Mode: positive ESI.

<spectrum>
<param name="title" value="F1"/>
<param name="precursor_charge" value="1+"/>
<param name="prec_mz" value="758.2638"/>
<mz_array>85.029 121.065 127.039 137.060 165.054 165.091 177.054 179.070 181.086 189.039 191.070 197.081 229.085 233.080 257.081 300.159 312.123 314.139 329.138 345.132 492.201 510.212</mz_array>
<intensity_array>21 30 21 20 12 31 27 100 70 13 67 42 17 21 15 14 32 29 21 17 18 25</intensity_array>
<label>"C4H5O2+" "C8H9O+" "C6H7O3+" "C8H9O2+" "C9H9O3+" "C10H13O2+" "C10H9O3+" "C10H11O3+" "C10H13O3+" "C7H9O6+" "C11H11O3+" "C10H13O4+" "C14H13O3+" "C13H13O4+" "C15H13O4+" "C18H22NO3+" "C18H18NO4+" "C18H20NO4+" "C19H21O5+" "C19H21O6+" "C28H30NO7+" "C28H32NO8+"</label>
</spectrum>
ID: C37H44NO16+; most likely C37H43NO16 as [M+H]+. No structure assigned. Estimated probability 0.79. It comes off at 295 s.

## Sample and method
Source given for the study: Viridiplantae
MS platform: Orbitrap Fusion
Study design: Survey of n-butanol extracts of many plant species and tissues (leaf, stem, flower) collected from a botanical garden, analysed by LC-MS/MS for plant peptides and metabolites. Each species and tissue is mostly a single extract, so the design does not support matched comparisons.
Setting: botanical garden, adult live plants
Title: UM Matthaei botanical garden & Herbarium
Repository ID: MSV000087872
